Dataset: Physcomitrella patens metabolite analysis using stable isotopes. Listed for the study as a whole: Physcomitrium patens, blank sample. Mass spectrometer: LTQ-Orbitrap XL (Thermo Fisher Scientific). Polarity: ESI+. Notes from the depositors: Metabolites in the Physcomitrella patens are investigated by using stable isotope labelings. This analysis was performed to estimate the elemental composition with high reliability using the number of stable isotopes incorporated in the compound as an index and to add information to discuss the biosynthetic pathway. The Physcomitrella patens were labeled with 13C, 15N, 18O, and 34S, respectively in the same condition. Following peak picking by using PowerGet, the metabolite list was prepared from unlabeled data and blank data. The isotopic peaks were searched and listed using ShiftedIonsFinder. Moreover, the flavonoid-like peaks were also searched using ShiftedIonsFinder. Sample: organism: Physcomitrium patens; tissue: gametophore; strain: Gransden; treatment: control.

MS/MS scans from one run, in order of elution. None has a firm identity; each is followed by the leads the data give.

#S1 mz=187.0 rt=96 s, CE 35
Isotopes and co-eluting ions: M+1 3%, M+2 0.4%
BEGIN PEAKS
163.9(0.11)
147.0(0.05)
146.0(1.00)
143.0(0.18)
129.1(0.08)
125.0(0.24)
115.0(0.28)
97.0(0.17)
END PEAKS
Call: Likely inorganic or metal-containing ion. This scan alone may not settle the call.

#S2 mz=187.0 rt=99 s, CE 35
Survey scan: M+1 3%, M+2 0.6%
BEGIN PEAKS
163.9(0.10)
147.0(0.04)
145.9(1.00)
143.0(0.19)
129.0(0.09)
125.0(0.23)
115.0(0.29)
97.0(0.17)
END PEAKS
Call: Likely inorganic or metal-containing ion. This scan alone may not settle the call.

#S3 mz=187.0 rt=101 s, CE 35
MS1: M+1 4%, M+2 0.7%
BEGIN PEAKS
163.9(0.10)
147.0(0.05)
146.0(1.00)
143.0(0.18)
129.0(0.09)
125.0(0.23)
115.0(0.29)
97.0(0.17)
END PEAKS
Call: Likely inorganic or metal-containing ion. This scan alone may not settle the call.

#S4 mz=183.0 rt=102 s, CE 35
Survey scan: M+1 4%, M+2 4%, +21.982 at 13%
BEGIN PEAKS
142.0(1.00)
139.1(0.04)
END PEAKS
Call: Likely inorganic or metal-containing ion.

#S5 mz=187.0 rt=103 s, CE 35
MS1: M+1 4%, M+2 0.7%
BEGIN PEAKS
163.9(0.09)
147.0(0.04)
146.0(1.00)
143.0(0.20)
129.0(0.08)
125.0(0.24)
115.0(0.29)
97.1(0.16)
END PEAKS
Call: Likely inorganic or metal-containing ion. This scan alone may not settle the call.

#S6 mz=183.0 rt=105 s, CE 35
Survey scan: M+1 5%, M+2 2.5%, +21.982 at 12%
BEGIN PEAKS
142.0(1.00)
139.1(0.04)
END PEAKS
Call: Likely inorganic or metal-containing ion. This scan alone may not settle the call.

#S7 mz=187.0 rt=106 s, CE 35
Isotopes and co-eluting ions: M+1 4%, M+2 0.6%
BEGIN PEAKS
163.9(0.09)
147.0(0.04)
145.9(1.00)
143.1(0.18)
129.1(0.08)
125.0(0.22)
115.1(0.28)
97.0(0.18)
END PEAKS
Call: Likely inorganic or metal-containing ion. This scan alone may not settle the call.

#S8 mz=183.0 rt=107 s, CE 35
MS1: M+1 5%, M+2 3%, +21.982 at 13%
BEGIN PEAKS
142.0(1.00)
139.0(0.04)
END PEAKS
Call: Likely inorganic or metal-containing ion. This scan alone may not settle the call.

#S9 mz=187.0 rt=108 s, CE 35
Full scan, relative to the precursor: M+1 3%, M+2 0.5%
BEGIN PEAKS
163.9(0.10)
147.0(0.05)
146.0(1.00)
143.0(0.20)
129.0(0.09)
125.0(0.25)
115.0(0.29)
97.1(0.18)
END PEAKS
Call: Likely inorganic or metal-containing ion. This scan alone may not settle the call.

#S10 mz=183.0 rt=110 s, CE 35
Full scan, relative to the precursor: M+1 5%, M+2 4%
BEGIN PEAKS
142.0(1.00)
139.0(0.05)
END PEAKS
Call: Likely inorganic or metal-containing ion. This scan alone may not settle the call.

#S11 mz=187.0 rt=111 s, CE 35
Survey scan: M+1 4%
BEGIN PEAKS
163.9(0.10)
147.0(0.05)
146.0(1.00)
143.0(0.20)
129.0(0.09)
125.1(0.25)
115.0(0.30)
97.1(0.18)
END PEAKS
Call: Likely inorganic or metal-containing ion. This scan alone may not settle the call.

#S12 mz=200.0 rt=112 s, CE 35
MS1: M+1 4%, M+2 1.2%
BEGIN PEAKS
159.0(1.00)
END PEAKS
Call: Likely inorganic or metal-containing ion. This scan alone may not settle the call.

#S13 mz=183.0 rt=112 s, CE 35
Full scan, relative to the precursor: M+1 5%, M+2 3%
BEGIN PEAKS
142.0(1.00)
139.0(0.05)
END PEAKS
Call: Likely inorganic or metal-containing ion. This scan alone may not settle the call.

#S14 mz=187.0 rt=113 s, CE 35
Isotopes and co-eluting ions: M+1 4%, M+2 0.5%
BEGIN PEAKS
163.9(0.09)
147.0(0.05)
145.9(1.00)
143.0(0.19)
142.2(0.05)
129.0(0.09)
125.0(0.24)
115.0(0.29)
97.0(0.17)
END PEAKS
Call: Likely inorganic or metal-containing ion. This scan alone may not settle the call.

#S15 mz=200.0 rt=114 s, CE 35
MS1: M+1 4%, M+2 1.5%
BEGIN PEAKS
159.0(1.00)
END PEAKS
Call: Likely inorganic or metal-containing ion. This scan alone may not settle the call.

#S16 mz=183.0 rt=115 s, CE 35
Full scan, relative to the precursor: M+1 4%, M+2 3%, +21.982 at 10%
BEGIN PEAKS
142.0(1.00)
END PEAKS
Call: Likely inorganic or metal-containing ion. This scan alone may not settle the call.

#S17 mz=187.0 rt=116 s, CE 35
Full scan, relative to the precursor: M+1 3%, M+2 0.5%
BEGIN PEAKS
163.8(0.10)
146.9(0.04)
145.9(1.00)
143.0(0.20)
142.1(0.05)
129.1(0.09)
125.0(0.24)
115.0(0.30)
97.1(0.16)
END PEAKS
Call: Likely inorganic or metal-containing ion. This scan alone may not settle the call.

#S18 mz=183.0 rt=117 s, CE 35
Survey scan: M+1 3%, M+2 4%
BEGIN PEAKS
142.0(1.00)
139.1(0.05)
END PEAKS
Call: Likely inorganic or metal-containing ion.

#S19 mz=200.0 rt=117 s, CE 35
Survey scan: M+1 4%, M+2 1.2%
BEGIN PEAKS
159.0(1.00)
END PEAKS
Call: Likely inorganic or metal-containing ion. This scan alone may not settle the call.

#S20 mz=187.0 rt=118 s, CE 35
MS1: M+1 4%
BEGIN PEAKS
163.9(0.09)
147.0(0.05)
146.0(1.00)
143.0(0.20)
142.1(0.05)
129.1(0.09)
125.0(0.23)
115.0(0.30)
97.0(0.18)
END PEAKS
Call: Likely inorganic or metal-containing ion. This scan alone may not settle the call.

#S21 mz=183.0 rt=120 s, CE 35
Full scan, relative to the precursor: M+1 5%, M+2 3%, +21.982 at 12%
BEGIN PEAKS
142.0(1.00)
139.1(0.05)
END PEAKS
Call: Likely inorganic or metal-containing ion.

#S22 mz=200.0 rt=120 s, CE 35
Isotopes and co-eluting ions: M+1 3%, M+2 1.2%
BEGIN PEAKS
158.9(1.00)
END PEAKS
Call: Likely inorganic or metal-containing ion. This scan alone may not settle the call.

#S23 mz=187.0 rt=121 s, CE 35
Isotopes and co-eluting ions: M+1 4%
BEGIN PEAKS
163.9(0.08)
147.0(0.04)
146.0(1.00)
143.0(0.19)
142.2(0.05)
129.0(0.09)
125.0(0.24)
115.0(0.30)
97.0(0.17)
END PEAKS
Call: Likely inorganic or metal-containing ion. This scan alone may not settle the call.

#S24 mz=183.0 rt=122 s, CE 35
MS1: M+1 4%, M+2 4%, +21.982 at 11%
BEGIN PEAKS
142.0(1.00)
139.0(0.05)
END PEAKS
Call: Likely inorganic or metal-containing ion. This scan alone may not settle the call.

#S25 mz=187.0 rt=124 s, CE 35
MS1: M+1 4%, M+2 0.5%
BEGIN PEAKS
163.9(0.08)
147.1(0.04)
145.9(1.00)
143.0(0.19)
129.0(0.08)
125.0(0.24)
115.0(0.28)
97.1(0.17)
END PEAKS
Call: Likely inorganic or metal-containing ion. This scan alone may not settle the call.

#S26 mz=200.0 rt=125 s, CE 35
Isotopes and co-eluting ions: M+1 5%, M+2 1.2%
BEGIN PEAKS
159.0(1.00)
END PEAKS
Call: Likely inorganic or metal-containing ion. This scan alone may not settle the call.

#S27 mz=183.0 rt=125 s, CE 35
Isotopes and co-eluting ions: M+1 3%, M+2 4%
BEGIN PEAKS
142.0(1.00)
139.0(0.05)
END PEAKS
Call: Likely inorganic or metal-containing ion. This scan alone may not settle the call.

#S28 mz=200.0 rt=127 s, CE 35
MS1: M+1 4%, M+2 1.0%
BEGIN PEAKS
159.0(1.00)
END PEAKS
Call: Likely inorganic or metal-containing ion. This scan alone may not settle the call.

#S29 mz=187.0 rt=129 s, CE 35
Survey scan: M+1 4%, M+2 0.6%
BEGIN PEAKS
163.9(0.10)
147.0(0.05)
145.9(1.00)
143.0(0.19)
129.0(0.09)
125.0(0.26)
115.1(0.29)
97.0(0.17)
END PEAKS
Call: Likely inorganic or metal-containing ion. This scan alone may not settle the call.
